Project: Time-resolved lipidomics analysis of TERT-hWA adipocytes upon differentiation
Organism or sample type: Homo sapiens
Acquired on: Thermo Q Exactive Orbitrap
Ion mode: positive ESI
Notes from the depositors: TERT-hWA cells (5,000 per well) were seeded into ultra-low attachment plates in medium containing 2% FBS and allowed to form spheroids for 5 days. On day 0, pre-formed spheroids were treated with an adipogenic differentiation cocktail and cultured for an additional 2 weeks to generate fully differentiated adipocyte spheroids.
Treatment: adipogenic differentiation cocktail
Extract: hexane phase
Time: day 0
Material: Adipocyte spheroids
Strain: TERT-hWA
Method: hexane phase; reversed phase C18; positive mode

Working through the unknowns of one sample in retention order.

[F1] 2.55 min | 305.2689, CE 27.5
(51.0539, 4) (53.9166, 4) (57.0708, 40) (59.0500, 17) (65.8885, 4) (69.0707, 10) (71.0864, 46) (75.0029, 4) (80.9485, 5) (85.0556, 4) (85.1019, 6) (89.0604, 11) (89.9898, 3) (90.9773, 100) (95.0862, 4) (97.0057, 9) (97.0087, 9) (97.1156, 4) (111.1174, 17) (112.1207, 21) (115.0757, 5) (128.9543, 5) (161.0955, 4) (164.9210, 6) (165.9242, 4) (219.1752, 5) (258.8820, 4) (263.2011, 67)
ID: Best ion formula, uncertain: C17H37O4+. The call may need more than this one scan. Much of the strong signal is not assigned to this ion. The spectrum may be mixed.

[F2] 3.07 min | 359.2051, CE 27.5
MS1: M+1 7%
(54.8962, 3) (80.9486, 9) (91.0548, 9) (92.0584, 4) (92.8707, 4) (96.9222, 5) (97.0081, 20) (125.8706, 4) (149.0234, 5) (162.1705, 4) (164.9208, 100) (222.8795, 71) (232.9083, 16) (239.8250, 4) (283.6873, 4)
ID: Low-mass fragments fit 149.0234 C8H5O3+, 91.0548 C7H7+.

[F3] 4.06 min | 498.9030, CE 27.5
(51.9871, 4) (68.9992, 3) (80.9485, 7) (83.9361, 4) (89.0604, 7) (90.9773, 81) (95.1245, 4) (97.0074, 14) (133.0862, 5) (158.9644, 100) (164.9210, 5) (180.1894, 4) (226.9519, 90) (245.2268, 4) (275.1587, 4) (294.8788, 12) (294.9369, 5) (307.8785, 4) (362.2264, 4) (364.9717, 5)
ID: Likely salt cluster ion: C7H3O10F6Na6+.

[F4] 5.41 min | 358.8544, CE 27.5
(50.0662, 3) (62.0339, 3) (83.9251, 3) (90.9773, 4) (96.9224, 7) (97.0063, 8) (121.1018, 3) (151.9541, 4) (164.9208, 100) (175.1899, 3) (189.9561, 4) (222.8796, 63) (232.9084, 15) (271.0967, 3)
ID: Likely inorganic or metal-containing ion. The spectrum may be mixed.

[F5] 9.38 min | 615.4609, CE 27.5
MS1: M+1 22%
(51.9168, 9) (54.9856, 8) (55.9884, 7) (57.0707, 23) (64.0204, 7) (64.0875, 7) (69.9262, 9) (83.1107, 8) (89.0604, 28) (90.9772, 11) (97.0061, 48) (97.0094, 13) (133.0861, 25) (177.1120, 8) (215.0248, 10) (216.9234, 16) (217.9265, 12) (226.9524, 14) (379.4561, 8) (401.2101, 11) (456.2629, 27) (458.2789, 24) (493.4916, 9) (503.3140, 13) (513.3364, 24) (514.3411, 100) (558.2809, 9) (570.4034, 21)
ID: Best ion formula, uncertain: C36H64NaO6+. The call may need more than this one scan. Much of the strong signal is not assigned to this ion.

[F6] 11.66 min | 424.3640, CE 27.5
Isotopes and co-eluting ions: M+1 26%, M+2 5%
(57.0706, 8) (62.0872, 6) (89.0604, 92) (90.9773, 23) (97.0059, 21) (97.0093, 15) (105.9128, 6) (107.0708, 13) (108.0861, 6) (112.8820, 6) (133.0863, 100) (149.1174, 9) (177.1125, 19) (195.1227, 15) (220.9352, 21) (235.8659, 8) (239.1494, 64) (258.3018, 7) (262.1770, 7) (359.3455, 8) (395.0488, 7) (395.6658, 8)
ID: [M+NH4]+ of C22H46O6; a weak lead is Laureth-5, CCCCCCCCCCCCOCCOCCOCCOCCOCCO or something close to it. Likely class: Organooxygen compounds.
Ranked candidates for C22H46O6 [M+NH4]+: Laureth-5, CCCCCCCCCCCCOCCOCCOCCOCCOCCO (0.57); CCCCCCCCCCC(C)OCCOCCOCCOCCOCCO (0.11); other (0.32)
Peak assignments: 239.1494: C10H23O6+ loss of C12H27N; 195.1227: C8H19O5+; 149.1174: C7H17O3+; 107.0708: C4H11O3+; 57.0706: C4H9+

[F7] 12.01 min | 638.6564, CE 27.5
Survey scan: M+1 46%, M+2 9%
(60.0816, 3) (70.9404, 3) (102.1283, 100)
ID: Low-mass fragments fit 102.1283 C6H16N+. Candidate ion formulas, none certain: C40H84N3O2+ (score 0.26, explains 58%).

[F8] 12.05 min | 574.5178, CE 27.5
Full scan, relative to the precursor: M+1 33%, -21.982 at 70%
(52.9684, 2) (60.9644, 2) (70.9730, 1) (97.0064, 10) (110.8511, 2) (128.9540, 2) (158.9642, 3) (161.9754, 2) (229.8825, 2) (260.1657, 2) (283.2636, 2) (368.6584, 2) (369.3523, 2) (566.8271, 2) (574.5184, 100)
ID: Likely inorganic or metal-containing ion.

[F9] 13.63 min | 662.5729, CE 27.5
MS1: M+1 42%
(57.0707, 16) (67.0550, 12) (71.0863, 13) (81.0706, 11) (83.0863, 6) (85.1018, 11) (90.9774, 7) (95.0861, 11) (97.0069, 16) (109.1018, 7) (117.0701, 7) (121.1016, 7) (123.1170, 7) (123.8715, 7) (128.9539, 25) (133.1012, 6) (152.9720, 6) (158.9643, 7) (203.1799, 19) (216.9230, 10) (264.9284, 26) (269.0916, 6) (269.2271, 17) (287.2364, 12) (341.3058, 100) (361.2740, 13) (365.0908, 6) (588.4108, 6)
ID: Best ion formula, uncertain: C41H76NO5+.
Peak assignments: 361.2740: C23H37O3+; 341.3058: C21H41O3+; 269.2271: C20H29+; 203.1799: C15H23+; 133.1012: C10H13+; 123.1170: C9H15+; 121.1016: C9H13+; 117.0701: C9H9+; 109.1018: C8H13+; 95.0861: C7H11+; 85.1018: C6H13+; 83.0863: C6H11+; 81.0706: C6H9+; 71.0863: C5H11+; 67.0550: C5H7+; 57.0707: C4H9+

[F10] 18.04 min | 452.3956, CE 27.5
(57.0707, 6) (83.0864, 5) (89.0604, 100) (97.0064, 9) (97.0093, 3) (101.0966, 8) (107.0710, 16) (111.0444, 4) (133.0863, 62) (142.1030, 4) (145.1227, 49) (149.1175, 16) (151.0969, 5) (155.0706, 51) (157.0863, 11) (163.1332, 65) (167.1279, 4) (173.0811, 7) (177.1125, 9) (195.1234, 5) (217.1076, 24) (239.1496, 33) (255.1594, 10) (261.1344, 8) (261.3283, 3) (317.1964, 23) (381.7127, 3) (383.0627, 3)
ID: C24H54NO6+; most likely C24H50O6 as [M+NH4]+. No structure assigned. The spectrum may be mixed.
Ranked candidates for C24H50O6 [M+NH4]+: CCCCCCCCCCCCCCOCCOCCOCCOCCOCCO (0.15); CCCCCCCCCCOCCOCCOCCOCCOCCOCCCC (0.09); other (0.76)
Peak assignments: 239.1496: C10H23O6+; 195.1234: C8H19O5+; 173.0811: C8H13O4+; 163.1332: C8H19O3+; 157.0863: C8H13O3+; 155.0706: C8H11O3+; 151.0969: C6H15O4+; 149.1175: C7H17O3+; 145.1227: C8H17O2+; 111.0444: C6H7O2+; 107.0710: C4H11O3+; 101.0966: C6H13O+; 83.0864: C6H11+; 57.0707: C4H9+

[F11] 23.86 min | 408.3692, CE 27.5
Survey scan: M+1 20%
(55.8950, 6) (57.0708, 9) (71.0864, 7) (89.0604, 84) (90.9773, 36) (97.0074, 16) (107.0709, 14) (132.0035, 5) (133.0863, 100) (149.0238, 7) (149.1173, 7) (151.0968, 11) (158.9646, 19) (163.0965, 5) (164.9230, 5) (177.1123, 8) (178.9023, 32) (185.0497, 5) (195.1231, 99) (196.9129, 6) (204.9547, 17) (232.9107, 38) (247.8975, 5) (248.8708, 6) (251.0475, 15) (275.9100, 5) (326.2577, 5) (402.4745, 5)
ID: Best ion formula, uncertain: C22H50NO5+.
Ranked candidates for C22H46O5 [M+NH4]+: 2-[2-[2-(2-tetradecoxyethoxy)ethoxy]ethoxy]ethanol, CCCCCCCCCCCCCCOCCOCCOCCOCCO (0.43); other (0.57)
Peak assignments: 195.1231: C8H19O5+; 163.0965: C7H15O4+; 151.0968: C6H15O4+; 149.1173: C7H17O3+; 107.0709: C4H11O3+; 71.0864: C5H11+; 57.0708: C4H9+

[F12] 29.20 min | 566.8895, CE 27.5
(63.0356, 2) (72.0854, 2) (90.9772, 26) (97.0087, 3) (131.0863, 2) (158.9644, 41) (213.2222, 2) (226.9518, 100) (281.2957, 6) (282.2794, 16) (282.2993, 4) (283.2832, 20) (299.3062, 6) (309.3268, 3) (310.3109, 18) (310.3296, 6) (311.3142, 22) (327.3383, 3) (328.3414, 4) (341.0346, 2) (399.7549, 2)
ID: Likely salt cluster ion: C8O8F12Na5+. The spectrum may be mixed.

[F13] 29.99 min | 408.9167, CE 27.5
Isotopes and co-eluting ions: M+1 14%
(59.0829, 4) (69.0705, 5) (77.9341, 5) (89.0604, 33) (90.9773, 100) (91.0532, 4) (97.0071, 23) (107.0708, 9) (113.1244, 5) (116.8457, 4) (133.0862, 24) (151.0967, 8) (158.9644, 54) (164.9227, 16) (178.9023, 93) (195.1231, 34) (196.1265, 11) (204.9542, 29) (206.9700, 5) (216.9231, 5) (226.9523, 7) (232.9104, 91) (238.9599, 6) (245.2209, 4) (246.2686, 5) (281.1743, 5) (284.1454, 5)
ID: Likely inorganic or metal-containing ion.

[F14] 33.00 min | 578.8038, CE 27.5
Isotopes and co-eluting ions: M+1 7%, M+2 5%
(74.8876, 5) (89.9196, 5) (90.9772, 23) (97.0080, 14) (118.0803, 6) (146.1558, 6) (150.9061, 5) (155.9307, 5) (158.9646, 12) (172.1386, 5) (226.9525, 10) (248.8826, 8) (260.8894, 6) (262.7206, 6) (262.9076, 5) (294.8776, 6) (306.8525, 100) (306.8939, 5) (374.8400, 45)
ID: Likely inorganic or metal-containing ion.

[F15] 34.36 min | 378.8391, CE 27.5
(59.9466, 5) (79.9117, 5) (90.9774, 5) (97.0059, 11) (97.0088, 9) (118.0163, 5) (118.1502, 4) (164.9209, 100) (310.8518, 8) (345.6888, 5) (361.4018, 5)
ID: Likely inorganic or metal-containing ion. This scan alone may not settle the call.

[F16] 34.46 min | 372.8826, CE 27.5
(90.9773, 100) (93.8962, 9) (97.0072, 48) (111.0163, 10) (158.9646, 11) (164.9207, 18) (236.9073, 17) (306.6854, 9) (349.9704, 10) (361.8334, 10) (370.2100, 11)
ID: Likely inorganic or metal-containing ion. The spectrum may be mixed.
